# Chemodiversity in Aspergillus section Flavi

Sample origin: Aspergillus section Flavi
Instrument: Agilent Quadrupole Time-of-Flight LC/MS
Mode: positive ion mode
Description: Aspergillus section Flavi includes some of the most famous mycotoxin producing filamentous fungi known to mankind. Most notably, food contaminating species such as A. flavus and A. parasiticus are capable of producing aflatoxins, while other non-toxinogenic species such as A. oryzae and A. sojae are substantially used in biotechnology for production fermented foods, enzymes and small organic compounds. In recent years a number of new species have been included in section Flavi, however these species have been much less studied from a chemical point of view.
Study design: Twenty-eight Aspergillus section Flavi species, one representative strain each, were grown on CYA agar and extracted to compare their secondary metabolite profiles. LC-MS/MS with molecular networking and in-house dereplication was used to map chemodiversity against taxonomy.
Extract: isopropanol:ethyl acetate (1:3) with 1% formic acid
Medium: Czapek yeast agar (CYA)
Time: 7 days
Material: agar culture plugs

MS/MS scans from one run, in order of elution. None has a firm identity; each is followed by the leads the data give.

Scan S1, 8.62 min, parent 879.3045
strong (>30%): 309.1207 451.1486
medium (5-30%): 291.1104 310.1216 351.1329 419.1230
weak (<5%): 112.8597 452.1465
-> Best ion formula, uncertain: C44H48N4NaO14+. Estimated probability 0.50.

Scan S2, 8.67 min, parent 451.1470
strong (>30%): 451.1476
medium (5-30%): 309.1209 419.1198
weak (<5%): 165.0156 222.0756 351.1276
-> Best ion formula, uncertain: C22H24N2NaO7+. Estimated probability 0.77.
Peak formulas, by exact mass: m/z 165.0156 C6H6NaO4+ | m/z 222.0756 C11H12NO4+ | m/z 419.1198 C21H20N2NaO6+ | m/z 451.1476 C22H24N2NaO7+ precursor

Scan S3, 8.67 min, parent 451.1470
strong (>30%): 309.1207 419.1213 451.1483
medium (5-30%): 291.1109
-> Best ion formula, uncertain: C22H24N2NaO7+. Estimated probability 0.77.
Peak formulas, by exact mass: m/z 419.1213 C21H20N2NaO6+ | m/z 451.1483 C22H24N2NaO7+ precursor

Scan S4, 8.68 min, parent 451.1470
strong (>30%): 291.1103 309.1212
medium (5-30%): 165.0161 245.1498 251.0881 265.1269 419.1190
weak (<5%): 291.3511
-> C22H24N2NaO7+; most likely C22H24N2O7 as [M+Na]+. No structure assigned. Estimated probability 0.78.
Peak formulas, by exact mass: m/z 165.0161 C6H6NaO4+ | m/z 419.1190 C21H20N2NaO6+

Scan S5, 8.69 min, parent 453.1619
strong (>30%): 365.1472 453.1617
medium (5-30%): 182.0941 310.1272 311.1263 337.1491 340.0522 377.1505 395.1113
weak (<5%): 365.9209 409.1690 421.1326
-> Best ion formula, uncertain: C22H26N2NaO7+. Estimated probability 0.71.
Peak formulas, by exact mass: m/z 182.0941 C11H13NNa+ | m/z 377.1505 C22H21N2O4+ | m/z 395.1113 C20H20NaO7+ | m/z 453.1617 C22H26N2NaO7+ precursor

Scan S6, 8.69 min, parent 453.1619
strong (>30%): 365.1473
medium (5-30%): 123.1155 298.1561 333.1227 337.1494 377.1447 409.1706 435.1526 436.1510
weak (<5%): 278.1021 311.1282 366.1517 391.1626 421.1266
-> Best ion formula, uncertain: C22H26N2NaO7+. Estimated probability 0.71.
Peak formulas, by exact mass: m/z 123.1155 C9H15+ | m/z 278.1021 C14H16NO5+ | m/z 298.1561 C20H21NNa+ | m/z 311.1282 C19H19O4+ | m/z 333.1227 C20H17N2O3+ | m/z 337.1494 C18H22N2NaO3+ | m/z 377.1447 C20H22N2NaO4+ | m/z 391.1626 C21H24N2NaO4+ | m/z 409.1706 C21H26N2NaO5+ | m/z 435.1526 C22H24N2NaO6+

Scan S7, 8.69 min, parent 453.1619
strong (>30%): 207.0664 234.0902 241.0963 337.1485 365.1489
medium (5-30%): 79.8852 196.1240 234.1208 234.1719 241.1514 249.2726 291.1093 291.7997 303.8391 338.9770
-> Best ion formula, uncertain: C22H26N2NaO7+. A better scan would help confirm this. Estimated probability 0.70.
Peak formulas, by exact mass: m/z 196.1240 C15H16+• | m/z 207.0664 C14H9NO+• | m/z 234.0902 C16H12NO+ | m/z 241.0963 C14H13N2O2+ | m/z 291.1093 C16H16N2NaO2+ | m/z 365.1489 C21H21N2O4+

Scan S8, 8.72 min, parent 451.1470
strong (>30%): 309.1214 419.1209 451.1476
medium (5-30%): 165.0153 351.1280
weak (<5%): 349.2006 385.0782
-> Best ion formula, uncertain: C22H24N2NaO7+. Estimated probability 0.77.
Peak formulas, by exact mass: m/z 165.0153 C6H6NaO4+ | m/z 419.1209 C21H20N2NaO6+ | m/z 451.1476 C22H24N2NaO7+ precursor

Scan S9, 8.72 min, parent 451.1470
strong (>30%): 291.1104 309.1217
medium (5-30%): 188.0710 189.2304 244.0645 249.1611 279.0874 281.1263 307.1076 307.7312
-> C22H24N2NaO7+; most likely C22H24N2O7 as [M+Na]+. No structure assigned. Estimated probability 0.74.
Peak formulas, by exact mass: m/z 188.0710 C11H10NO2+

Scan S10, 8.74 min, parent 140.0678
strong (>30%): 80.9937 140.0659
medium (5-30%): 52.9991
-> Best ion formula, uncertain: C5H11NNaO2+. A better scan would help confirm this. Estimated probability 0.78.
Peak formulas, by exact mass: m/z 52.9991 CH2NaO+ | m/z 80.9937 C2H2NaO2+

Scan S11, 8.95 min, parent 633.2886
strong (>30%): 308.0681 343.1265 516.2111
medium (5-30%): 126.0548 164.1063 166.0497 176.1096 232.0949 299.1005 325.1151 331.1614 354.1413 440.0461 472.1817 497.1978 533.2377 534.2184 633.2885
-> C32H42N4NaO8+; most likely C32H42N4O8 as [M+Na]+. No structure assigned. This ion alone may not settle the call. Estimated probability 0.88.
Peak formulas, by exact mass: m/z 126.0548 C6H8NO2+ | m/z 164.1063 C10H14NO+ | m/z 166.0497 C8H8NO3+ | m/z 472.1817 C25H27N3NaO5+ | m/z 633.2885 C32H42N4NaO8+ precursor

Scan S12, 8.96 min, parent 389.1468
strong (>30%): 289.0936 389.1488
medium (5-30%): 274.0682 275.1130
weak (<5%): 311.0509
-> C21H22N2NaO4+; most likely C21H22N2O4 as [M+Na]+. No structure assigned. This ion alone may not settle the call. Estimated probability 0.89.
Peak formulas, by exact mass: m/z 275.1130 C16H16N2NaO+ | m/z 289.0936 C16H14N2NaO2+ | m/z 389.1488 C21H22N2NaO4+ precursor

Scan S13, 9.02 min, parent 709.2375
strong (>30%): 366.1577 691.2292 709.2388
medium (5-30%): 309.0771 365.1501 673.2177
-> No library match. Tentative formulas, best first: C39H37N2O11+ (score 0.52, explains 90%). The first would be C39H36N2O11 as [M+H]+. Under C39H37N2O11+: peaks explained: 691.2292 C39H35N2O10+, 673.2177 C39H33N2O9+. Losses from the precursor: H2O to 691.2292.

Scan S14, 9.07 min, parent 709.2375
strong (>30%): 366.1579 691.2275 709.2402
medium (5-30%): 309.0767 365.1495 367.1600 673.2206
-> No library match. Tentative formulas, best first: C33H39F2N2O13+ (score 0.79, explains 84%); C39H37N2O11+ (score 0.19, explains 84%). The first would be C33H38F2N2O13 as [M+H]+. Under C33H39F2N2O13+: fragment formulas: 691.2275 C33H37F2N2O12+, 673.2206 C33H35F2N2O11+. Losses from the precursor: H2O to 691.2275.

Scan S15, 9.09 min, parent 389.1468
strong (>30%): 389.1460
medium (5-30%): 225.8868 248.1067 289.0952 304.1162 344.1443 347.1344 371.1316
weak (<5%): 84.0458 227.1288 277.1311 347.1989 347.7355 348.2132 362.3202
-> Composition C21H22N2NaO4+; not identified further. This ion alone may not settle the call.

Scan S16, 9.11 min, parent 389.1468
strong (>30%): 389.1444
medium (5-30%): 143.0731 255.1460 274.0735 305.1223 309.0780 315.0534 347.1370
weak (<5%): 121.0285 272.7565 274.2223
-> Composition C21H22N2NaO4+; not identified further. This ion alone may not settle the call.

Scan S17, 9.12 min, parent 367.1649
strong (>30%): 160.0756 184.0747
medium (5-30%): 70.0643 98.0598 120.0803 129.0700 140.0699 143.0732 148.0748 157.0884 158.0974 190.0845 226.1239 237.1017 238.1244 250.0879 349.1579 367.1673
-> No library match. No formula scored well. By mass alone: 129.0700 C10H9+, 120.0803 C8H10N+, 70.0643 C4H8N+. Commonly read as 70.0643 (proline immonium), though other structures fit.

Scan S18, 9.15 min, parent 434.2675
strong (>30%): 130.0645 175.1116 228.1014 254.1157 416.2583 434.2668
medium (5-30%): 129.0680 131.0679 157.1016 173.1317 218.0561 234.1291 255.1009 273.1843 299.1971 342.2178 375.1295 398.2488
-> Best ion formula, uncertain: C28H36NO3+. Estimated probability 0.61.
Peak formulas, by exact mass: m/z 130.0645 C9H8N+ | m/z 157.1016 C12H13+ | m/z 173.1317 C13H17+ | m/z 175.1116 C12H15O+ | m/z 228.1014 C14H14NO2+ | m/z 254.1157 C16H16NO2+ | m/z 255.1009 C16H15O3+ | m/z 273.1843 C18H25O2+ | m/z 342.2178 C22H30O3+• | m/z 398.2488 C28H32NO+ | m/z 416.2583 C28H34NO2+ | m/z 434.2668 C28H36NO3+ precursor

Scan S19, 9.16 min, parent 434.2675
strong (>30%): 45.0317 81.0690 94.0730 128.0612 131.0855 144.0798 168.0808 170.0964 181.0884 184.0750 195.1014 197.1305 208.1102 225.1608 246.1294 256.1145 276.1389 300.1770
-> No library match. No formula scored well. By mass alone: 170.0964 C12H12N+, 144.0798 C10H10N+, 131.0855 C10H11+, 81.0690 C6H9+.

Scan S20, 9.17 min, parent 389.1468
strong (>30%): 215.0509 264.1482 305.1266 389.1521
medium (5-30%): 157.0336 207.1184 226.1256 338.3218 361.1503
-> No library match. Tentative formulas, best first: C21H20F3N2O2+ (score 0.09, explains 90%). Losses from the precursor: CO to 361.1503.

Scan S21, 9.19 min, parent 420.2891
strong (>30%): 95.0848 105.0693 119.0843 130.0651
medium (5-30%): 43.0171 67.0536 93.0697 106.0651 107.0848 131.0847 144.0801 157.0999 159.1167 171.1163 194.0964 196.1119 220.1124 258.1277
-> C28H38NO2+; most likely C28H37NO2 as [M+H]+. No structure assigned. Estimated probability 0.79.
Peak formulas, by exact mass: m/z 43.0171 C2H3O+ | m/z 67.0536 C5H7+ | m/z 93.0697 C7H9+ | m/z 95.0848 C7H11+ | m/z 105.0693 C8H9+ | m/z 106.0651 C7H8N+ | m/z 107.0848 C8H11+ | m/z 119.0843 C9H11+ | m/z 130.0651 C9H8N+ | m/z 131.0847 C10H11+ | m/z 144.0801 C10H10N+ | m/z 157.0999 C12H13+ | m/z 159.1167 C12H15+ | m/z 171.1163 C13H15+ | m/z 194.0964 C14H12N+ | m/z 196.1119 C14H14N+ | m/z 220.1124 C16H14N+

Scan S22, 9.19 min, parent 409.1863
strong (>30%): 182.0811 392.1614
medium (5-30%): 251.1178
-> Best ion formula, uncertain: C22H25N4O4+. Estimated probability 0.66.
Peak formulas, by exact mass: m/z 182.0811 C9H12NO3+ | m/z 251.1178 C16H15N2O+ | m/z 392.1614 C22H22N3O4+

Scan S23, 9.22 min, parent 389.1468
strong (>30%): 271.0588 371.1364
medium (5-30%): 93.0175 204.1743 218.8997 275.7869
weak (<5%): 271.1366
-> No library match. Tentative formulas, best first: C21H23F2N2OS+ (score 0.84, explains 77%); C21H22N2NaO4+ (score 0.14, explains 77%). The first would be C21H22F2N2OS as [M+H]+. Under C21H23F2N2OS+: main product ions: 371.1364 C21H21F2N2S+, 271.0588 C16H12FOS+, 93.0175 C3H6FS+. Losses from the precursor: H2O to 371.1364.

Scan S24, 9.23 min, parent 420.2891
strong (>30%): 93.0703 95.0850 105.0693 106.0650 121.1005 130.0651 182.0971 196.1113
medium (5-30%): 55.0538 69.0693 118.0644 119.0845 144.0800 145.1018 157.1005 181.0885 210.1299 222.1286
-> C28H38NO2+; most likely C28H37NO2 as [M+H]+. No structure assigned. Estimated probability 0.78.
Peak formulas, by exact mass: m/z 55.0538 C4H7+ | m/z 69.0693 C5H9+ | m/z 93.0703 C7H9+ | m/z 95.0850 C7H11+ | m/z 105.0693 C8H9+ | m/z 106.0650 C7H8N+ | m/z 118.0644 C8H8N+ | m/z 119.0845 C9H11+ | m/z 121.1005 C9H13+ | m/z 130.0651 C9H8N+ | m/z 144.0800 C10H10N+ | m/z 145.1018 C11H13+ | m/z 157.1005 C12H13+ | m/z 181.0885 C13H11N+• | m/z 182.0971 C13H12N+ | m/z 196.1113 C14H14N+ | m/z 222.1286 C16H16N+

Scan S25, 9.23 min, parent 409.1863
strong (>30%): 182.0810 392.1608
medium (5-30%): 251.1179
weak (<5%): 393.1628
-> Best ion formula, uncertain: C22H25N4O4+. Estimated probability 0.66.
Peak formulas, by exact mass: m/z 182.0810 C9H12NO3+ | m/z 251.1179 C16H15N2O+ | m/z 392.1608 C22H22N3O4+
